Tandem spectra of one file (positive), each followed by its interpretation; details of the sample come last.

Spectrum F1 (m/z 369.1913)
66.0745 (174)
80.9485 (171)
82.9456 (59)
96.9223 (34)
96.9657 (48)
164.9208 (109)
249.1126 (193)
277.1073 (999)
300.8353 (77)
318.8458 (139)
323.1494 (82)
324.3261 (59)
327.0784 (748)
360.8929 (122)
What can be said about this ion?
C19H29O7+; most likely C19H28O7 as [M+H]+. No structure assigned. Much of the strong signal is not assigned to this ion. The spectrum may be mixed. RT = 1.2 min Energy setting: 27.5.

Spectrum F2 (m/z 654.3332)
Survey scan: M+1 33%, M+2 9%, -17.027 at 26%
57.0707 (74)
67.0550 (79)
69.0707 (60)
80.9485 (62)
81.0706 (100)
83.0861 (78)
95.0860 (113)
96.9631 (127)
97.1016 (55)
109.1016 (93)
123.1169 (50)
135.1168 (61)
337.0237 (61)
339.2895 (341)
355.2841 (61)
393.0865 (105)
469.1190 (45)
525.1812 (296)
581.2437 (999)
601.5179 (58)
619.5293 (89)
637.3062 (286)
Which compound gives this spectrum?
Ion formula probably C33H54NO8P2+. The call may need more than this one scan. RT = 1.3 min Energy setting: 27.5.
Possible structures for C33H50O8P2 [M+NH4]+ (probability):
- CC(C)(C)c1ccc(OP2(=O)OCC3(CO2)COP(=O)(Oc2ccc(C(C)(C)C)cc2C(C)(C)C)OC3)c(C(C)(C)C)c1 (34%)
- none of these (66%)
Fragment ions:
- 57.0707 = C4H9+
- 67.0550 = C5H7+
- 69.0707 = C5H9+
- 81.0706 = C6H9+
- 83.0861 = C6H11+
- 95.0860 = C7H11+
- 97.1016 = C7H13+
- 109.1016 = C8H13+
- 469.1190 = C21H27O8P2+ (C12H27N lost)
- 525.1812 = C25H35O8P2+ (C8H19N lost)
- 581.2437 = C29H43O8P2+ (C4H11N lost)

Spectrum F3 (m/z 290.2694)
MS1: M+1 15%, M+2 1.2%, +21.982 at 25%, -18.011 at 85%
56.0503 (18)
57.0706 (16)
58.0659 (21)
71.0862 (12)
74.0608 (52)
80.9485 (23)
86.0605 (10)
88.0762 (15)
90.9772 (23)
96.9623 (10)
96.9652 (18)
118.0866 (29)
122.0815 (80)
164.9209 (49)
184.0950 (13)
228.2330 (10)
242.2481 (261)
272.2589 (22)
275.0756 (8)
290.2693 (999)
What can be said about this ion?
C16H36NO3+; most likely C16H35NO3 as [M+H]+. No structure assigned. Likely class: Organonitrogen compounds. RT = 1.3 min Energy setting: 27.5.
Possible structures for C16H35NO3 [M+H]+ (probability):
- N,N-bis(2-hydroxyethyl)dodecan-1-amine oxide, CCCCCCCCCCCC[N+]([O-])(CCO)CCO (49%)
- none of these (51%)
Fragment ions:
- 56.0503 = C3H6N+
- 57.0706 = C4H9+
- 58.0659 = C3H8N+
- 71.0862 = C5H11+
- 74.0608 = C3H8NO+
- 88.0762 = C4H10NO+
- 118.0866 = C5H12NO2+ (C11H24O lost)
- 122.0815 = C4H12NO3+ (C12H24 lost)
- 242.2481 = C15H32NO+ (CH4O2 lost)
- 272.2589 = C16H34NO2+ (H2O lost)
- 290.2693 = C16H36NO3+ (precursor)

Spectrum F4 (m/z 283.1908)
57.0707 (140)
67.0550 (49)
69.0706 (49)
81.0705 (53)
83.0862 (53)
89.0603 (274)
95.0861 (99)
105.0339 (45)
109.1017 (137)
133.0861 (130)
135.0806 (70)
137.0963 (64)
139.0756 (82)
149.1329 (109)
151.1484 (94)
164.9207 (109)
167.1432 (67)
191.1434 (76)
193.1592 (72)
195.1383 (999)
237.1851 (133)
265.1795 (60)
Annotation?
C16H27O4+; most likely C16H26O4 as [M+H]+. No structure assigned. The spectrum may be mixed. RT = 1.3 min Energy setting: 27.5.
Fragment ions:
- 57.0707 = C4H9+
- 67.0550 = C5H7+
- 69.0706 = C5H9+
- 81.0705 = C6H9+
- 83.0862 = C6H11+
- 95.0861 = C7H11+ (C9H16O4 lost)
- 105.0339 = C7H5O+ (C9H22O3 lost)
- 109.1017 = C8H13+ (C8H14O4 lost)
- 135.0806 = C9H11O+ (C7H16O3 lost)
- 137.0963 = C9H13O+ (C7H14O3 lost)
- 139.0756 = C8H11O2+ (C8H16O2 lost)
- 149.1329 = C11H17+ (C5H10O4 lost)
- 151.1484 = C11H19+ (C5H8O4 lost)
- 167.1432 = C11H19O+ (C5H8O3 lost)
- 191.1434 = C13H19O+ (C3H8O3 lost)
- 193.1592 = C13H21O+ (C3H6O3 lost)
- 195.1383 = C12H19O2+ (C4H8O2 lost)
- 237.1851 = C15H25O2+ (CH2O2 lost)

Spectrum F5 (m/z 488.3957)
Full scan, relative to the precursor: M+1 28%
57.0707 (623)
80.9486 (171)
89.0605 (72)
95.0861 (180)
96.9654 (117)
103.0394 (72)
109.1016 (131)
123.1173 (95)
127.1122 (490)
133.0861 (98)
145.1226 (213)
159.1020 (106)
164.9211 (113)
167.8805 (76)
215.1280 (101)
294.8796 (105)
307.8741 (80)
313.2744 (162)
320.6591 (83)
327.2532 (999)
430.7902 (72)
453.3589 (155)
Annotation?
The ion is C27H54NO6+. Likely class: Glycerolipids. RT = 1.3 min Energy setting: 27.5.
Fragment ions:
- 57.0707 = C4H9+
- 95.0861 = C7H11+
- 103.0394 = C4H7O3+
- 109.1016 = C8H13+
- 127.1122 = C8H15O+
- 145.1226 = C8H17O2+
- 159.1020 = C8H15O3+
- 215.1280 = C11H19O4+
- 313.2744 = C19H37O3+ (C8H17NO3 lost)
- 453.3589 = C27H49O5+ (H2O + NH3 lost)

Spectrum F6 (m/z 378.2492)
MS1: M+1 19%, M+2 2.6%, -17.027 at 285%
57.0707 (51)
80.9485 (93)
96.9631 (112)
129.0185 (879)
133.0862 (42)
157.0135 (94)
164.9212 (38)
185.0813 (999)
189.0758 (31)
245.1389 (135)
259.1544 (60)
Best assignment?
[M+NH4]+ of C18H32O7, probably Tributyl citrate, CCCCOC(=O)CC(O)(CC(=O)OCCCC)C(=O)OCCCC. Likely class: Carboxylic acids and derivatives. RT = 1.3 min Energy setting: 27.5.
Possible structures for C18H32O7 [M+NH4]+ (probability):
- Tributyl citrate, CCCCOC(=O)CC(O)(CC(=O)OCCCC)C(=O)OCCCC (73%)
- tris(2-methylpropyl) 2-hydroxypropane-1,2,3-tricarboxylate, CC(C)COC(=O)CC(O)(CC(=O)OCC(C)C)C(=O)OCC(C)C (5%)
- dibutyl 2-(1-butylperoxyethenyl)-2-hydroxybutanedioate, C=C(OOCCCC)C(O)(CC(=O)OCCCC)C(=O)OCCCC (3%)
- none of these (19%)
Fragment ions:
- 57.0707 = C4H9+ (*CCCC)
- 129.0185 = C5H5O4+
- 133.0862 = C6H13O3+
- 157.0135 = C6H5O5+
- 185.0813 = C9H13O4+ (C9H23NO3 lost)
- 245.1389 = C12H21O5+ (*C(O)(CC(=O)OCCCC)C(=O)OCCCC)
- 259.1544 = C13H23O5+ (C5H13NO2 lost)

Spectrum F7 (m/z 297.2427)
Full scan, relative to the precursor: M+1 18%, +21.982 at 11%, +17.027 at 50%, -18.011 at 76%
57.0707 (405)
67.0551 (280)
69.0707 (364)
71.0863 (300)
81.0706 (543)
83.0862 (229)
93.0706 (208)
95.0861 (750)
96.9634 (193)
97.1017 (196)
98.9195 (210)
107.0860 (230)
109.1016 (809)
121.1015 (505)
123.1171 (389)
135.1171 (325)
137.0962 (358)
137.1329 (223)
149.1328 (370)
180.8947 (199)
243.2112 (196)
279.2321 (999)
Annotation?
The ion is C18H33O3+. RT = 1.3 min Energy setting: 27.5.
Fragment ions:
- 57.0707 = C4H9+
- 67.0551 = C5H7+
- 69.0707 = C5H9+
- 71.0863 = C5H11+
- 81.0706 = C6H9+
- 83.0862 = C6H11+
- 93.0706 = C7H9+
- 95.0861 = C7H11+
- 97.1017 = C7H13+
- 107.0860 = C8H11+ (C10H22O3 lost)
- 109.1016 = C8H13+ (C10H20O3 lost)
- 137.0962 = C9H13O+ (C9H20O2 lost)
- 137.1329 = C10H17+ (C8H16O3 lost)
- 149.1328 = C11H17+ (C7H16O3 lost)
- 243.2112 = C18H27+ (3 H2O lost)

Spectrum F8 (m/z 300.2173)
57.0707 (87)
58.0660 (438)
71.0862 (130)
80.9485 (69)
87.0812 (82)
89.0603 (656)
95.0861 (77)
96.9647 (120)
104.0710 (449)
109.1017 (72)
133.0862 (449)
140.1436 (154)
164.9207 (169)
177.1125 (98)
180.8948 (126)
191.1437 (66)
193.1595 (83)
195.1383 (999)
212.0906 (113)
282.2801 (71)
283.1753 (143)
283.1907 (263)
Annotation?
Ion formula probably C16H30NO4+. The spectrum may be mixed. RT = 1.3 min Energy setting: 27.5.
Fragment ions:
- 57.0707 = C4H9+
- 71.0862 = C5H11+
- 87.0812 = C5H11O+
- 95.0861 = C7H11+
- 109.1017 = C8H13+ (C8H17NO4 lost)
- 191.1437 = C13H19O+ (C3H11NO3 lost)
- 193.1595 = C13H21O+ (C3H9NO3 lost)
- 195.1383 = C12H19O2+ (C4H11NO2 lost)

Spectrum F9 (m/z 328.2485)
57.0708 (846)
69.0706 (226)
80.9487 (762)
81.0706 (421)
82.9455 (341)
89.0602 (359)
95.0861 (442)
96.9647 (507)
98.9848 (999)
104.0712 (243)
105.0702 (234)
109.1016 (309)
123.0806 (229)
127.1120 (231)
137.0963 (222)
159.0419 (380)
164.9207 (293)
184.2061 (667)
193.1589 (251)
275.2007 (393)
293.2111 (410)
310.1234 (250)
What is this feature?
Ion formula probably C18H34NO4+. The spectrum may be mixed. RT = 1.3 min Energy setting: 27.5.

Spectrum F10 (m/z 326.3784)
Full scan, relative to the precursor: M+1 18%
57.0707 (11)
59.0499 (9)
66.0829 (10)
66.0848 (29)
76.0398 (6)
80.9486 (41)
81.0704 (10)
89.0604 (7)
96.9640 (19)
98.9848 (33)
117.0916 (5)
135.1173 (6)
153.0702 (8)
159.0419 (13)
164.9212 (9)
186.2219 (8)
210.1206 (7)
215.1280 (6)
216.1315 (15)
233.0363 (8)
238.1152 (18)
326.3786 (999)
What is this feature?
Ion formula probably C22H48N+. The call may need more than this one scan. RT = 1.4 min Energy setting: 27.5.

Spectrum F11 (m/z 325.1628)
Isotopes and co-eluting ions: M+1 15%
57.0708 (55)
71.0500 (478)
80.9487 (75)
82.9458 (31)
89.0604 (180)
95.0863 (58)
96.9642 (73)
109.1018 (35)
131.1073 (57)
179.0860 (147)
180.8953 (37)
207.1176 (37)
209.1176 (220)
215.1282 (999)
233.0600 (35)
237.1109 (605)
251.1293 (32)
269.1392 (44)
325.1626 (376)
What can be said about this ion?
[M+Na]+ of C15H26O6, probably Tributyrin (C4:0), CCCC(=O)OCC(COC(=O)CCC)OC(=O)CCC. RT = 1.4 min Energy setting: 27.5.
Possible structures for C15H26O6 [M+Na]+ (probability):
- Tributyrin (C4:0), CCCC(=O)OCC(COC(=O)CCC)OC(=O)CCC (82%)
- 1,1-di(butanoyloxy)propyl butanoate, CCCC(=O)OC(CC)(OC(=O)CCC)OC(=O)CCC (4%)
- 2,3-bis(2-methylpropanoyloxy)propyl 2-methylpropanoate, CC(C)C(=O)OCC(COC(=O)C(C)C)OC(=O)C(C)C (3%)
- none of these (11%)
Fragment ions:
- 57.0708 = C4H9+
- 71.0500 = C4H7O+ (*C(=O)CCC)
- 89.0604 = C4H9O2+ (*OC(=O)CCC)
- 95.0863 = C7H11+
- 131.1073 = C7H15O2+ (C8H11NaO4 lost)
- 209.1176 = C12H17O3+ (C3H9NaO3 lost)
- 215.1282 = C11H19O4+ (C4H7NaO2 lost)
- 237.1109 = C11H18NaO4+ (C4H8O2 lost)
- 269.1392 = C14H21O5+ (CH5NaO lost)
- 325.1626 = C15H26NaO6+ (precursor)

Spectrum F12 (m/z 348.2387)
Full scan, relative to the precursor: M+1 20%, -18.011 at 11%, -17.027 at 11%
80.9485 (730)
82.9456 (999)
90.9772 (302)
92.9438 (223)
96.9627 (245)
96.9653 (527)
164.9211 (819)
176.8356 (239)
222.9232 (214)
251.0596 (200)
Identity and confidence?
Ion formula probably C17H34NO6+. The call may need more than this one scan. Much of the strong signal is not assigned to this ion. RT = 1.4 min Energy setting: 27.5.

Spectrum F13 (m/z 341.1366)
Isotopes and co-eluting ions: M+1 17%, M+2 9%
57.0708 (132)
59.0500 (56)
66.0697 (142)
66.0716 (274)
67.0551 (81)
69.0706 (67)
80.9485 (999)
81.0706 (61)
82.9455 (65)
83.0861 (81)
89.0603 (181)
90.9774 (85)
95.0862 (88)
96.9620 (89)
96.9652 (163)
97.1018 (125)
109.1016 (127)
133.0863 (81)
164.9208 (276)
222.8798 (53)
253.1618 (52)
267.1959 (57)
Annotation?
The ion is C15H26KO6+. This ion alone may not settle the call. Much of the strong signal is not assigned to this ion. RT = 1.4 min Energy setting: 27.5.

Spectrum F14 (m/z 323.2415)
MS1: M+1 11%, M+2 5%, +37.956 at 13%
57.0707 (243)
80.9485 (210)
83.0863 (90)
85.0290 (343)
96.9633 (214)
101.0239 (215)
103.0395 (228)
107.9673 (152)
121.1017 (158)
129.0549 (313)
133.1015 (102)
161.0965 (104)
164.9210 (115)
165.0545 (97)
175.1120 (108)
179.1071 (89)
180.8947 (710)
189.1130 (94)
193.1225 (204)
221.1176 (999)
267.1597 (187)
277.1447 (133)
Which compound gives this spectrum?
Ion formula probably C19H32NO3+. The selected precursor is its M+1 isotope peak. RT = 1.4 min Energy setting: 27.5.

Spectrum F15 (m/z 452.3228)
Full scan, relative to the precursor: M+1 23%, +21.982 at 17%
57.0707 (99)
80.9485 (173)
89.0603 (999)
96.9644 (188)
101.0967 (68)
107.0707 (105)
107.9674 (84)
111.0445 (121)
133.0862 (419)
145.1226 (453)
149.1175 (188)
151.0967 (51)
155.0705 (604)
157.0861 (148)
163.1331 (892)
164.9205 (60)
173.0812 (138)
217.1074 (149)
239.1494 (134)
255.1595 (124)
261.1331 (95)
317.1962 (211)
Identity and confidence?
[M+NH4]+ of C22H42O8, probably Bis[2-(2-butoxyethoxy)ethyl] hexandioate, CCCCOCCOCCOC(=O)CCCCC(=O)OCCOCCOCCCC. RT = 1.4 min Energy setting: 27.5.
Possible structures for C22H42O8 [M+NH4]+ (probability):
- Bis[2-(2-butoxyethoxy)ethyl] hexandioate, CCCCOCCOCCOC(=O)CCCCC(=O)OCCOCCOCCCC (72%)
- none of these (28%)
Fragment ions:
- 57.0707 = C4H9+ (*CCCC)
- 89.0603 = C4H9O2+
- 101.0967 = C6H13O+ (*CCOCCCC)
- 107.0707 = C4H11O3+
- 111.0445 = C6H7O2+
- 133.0862 = C6H13O3+
- 145.1226 = C8H17O2+ (*CCOCCOCCCC)
- 149.1175 = C7H17O3+
- 151.0967 = C6H15O4+
- 155.0705 = C8H11O3+
- 157.0861 = C8H13O3+
- 163.1331 = C8H19O3+ (*OCCOCCOCCCC)
- 173.0812 = C8H13O4+
- 217.1074 = C10H17O5+
- 239.1494 = C10H23O6+

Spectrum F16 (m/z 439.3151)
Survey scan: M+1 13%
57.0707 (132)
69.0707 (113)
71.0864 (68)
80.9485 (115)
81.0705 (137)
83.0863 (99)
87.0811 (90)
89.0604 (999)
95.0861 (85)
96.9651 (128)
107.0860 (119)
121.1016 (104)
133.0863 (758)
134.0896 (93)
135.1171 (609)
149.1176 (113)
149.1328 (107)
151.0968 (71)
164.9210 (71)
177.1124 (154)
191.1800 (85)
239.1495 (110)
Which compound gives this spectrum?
Low-mass fragments fit 149.1328 C11H17+, 149.1176 C7H17O3+, 133.0863 C6H13O3+, 107.0860 C8H11+, 95.0861 C7H11+, 89.0604 C4H9O2+, 87.0811 C5H11O+, 83.0863 C6H11+, 81.0705 C6H9+, 71.0864 C5H11+, 69.0707 C5H9+, 57.0707 C4H9+. No formula scored well. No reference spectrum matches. RT = 1.4 min Energy setting: 27.5.

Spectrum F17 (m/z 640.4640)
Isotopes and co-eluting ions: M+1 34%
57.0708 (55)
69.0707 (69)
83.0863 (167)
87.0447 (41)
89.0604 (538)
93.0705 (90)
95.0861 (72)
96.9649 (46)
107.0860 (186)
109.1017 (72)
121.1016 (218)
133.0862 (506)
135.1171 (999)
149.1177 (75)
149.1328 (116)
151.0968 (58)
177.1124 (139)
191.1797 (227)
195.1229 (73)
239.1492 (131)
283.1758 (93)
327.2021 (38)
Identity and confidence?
Ion formula probably C32H66NO11+. The call may need more than this one scan. RT = 1.5 min Energy setting: 27.5.
Fragment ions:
- 57.0708 = C4H9+
- 69.0707 = C5H9+
- 83.0863 = C6H11+
- 87.0447 = C4H7O2+
- 89.0604 = C4H9O2+
- 93.0705 = C7H9+
- 95.0861 = C7H11+
- 107.0860 = C8H11+
- 109.1017 = C8H13+
- 133.0862 = C6H13O3+
- 149.1177 = C7H17O3+
- 149.1328 = C11H17+
- 151.0968 = C6H15O4+
- 177.1124 = C8H17O4+
- 191.1797 = C14H23+
- 195.1229 = C8H19O5+
- 239.1492 = C10H23O6+
- 283.1758 = C12H27O7+

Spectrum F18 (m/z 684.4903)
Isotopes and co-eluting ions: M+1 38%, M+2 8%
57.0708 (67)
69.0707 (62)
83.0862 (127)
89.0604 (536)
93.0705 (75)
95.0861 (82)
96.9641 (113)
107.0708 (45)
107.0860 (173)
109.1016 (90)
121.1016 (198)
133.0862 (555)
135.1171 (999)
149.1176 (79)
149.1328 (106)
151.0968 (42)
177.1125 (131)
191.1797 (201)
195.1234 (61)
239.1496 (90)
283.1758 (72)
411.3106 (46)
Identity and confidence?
C34H70NO12+; most likely C34H66O12 as [M+NH4]+. No structure assigned. RT = 1.5 min Energy setting: 27.5.
Possible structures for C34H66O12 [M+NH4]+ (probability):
- CC(C)CC(C)(C#CC(C)(CC(C)C)OCCOCCOCCOCCOCCO)OCCOCCOCCOCCOCCO (35%)
- none of these (65%)
Fragment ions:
- 57.0708 = C4H9+
- 69.0707 = C5H9+
- 83.0862 = C6H11+
- 89.0604 = C4H9O2+
- 93.0705 = C7H9+
- 95.0861 = C7H11+
- 107.0708 = C4H11O3+
- 107.0860 = C8H11+
- 109.1016 = C8H13+
- 133.0862 = C6H13O3+
- 149.1176 = C7H17O3+
- 149.1328 = C11H17+
- 151.0968 = C6H15O4+
- 177.1125 = C8H17O4+
- 191.1797 = C14H23+
- 195.1234 = C8H19O5+
- 239.1496 = C10H23O6+
- 283.1758 = C12H27O7+

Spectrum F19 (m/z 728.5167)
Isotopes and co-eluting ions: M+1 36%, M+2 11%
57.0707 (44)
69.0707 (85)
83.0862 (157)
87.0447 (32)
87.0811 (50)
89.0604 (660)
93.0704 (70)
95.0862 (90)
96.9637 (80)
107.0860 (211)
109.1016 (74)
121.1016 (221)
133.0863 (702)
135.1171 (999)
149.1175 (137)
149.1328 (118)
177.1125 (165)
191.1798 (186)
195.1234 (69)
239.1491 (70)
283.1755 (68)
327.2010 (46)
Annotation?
Ion formula probably C36H74NO13+. The call may need more than this one scan. RT = 1.5 min Energy setting: 27.5.
Possible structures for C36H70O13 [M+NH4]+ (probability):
- CCCCCCCCCC(=O)OCCOCCOCCOCCOCCOCCOCCOCCOCCOCCOC(=O)CCCCC (12%)
- CCCCC(CC)C(=O)OCCOCCOCCOCCOCCOCCOCCOCCOCCOCCOC(=O)C(CC)CCCC (8%)
- CCCCCCCC(=O)OCCOCCOCCOCCOCCOCCOCCOCCOCCOCCOC(=O)C(CC)CCCC (4%)
- none of these (76%)
Fragment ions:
- 57.0707 = C4H9+
- 69.0707 = C5H9+
- 83.0862 = C6H11+
- 87.0811 = C5H11O+
- 89.0604 = C4H9O2+
- 93.0704 = C7H9+
- 95.0862 = C7H11+
- 107.0860 = C8H11+
- 109.1016 = C8H13+
- 133.0863 = C6H13O3+
- 149.1175 = C7H17O3+
- 149.1328 = C11H17+
- 177.1125 = C8H17O4+
- 191.1798 = C14H23+
- 195.1234 = C8H19O5+
- 283.1755 = C12H27O7+

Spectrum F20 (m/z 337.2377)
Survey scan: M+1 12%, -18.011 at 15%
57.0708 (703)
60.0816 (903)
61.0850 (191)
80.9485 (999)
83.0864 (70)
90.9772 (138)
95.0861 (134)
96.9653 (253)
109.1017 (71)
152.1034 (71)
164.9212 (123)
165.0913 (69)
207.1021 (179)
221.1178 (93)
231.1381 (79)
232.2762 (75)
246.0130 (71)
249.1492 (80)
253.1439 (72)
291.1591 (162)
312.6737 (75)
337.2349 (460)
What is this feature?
Low-mass fragments fit 109.1017 C8H13+, 95.0861 C7H11+, 83.0864 C6H11+, 60.0816 C3H10N+. No formula scored well. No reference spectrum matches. RT = 1.5 min Energy setting: 27.5.

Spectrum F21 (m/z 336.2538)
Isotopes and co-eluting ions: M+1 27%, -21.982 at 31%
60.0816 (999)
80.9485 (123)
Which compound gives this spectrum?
Ion formula probably C20H34NO3+. RT = 1.5 min Energy setting: 27.5.
Fragment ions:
- 60.0816 = C3H10N+

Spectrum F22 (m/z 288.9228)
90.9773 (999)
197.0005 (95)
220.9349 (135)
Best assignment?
Likely inorganic or metal-containing ion. RT = 1.5 min Energy setting: 27.5.

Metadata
Source: Homo sapiens
Mass spectrometer: Thermo Q Exactive Orbitrap
Clinical group: healthy
Material: adipose tissue
Extract: hexane phase (neutral lipids)
Sample metadata: sample source: Abdominal WAT; chromatography: Reversed phase; Thermo Accucore C18 (150 x 2.1mm,2.6um); extraction phase: HEX
Project: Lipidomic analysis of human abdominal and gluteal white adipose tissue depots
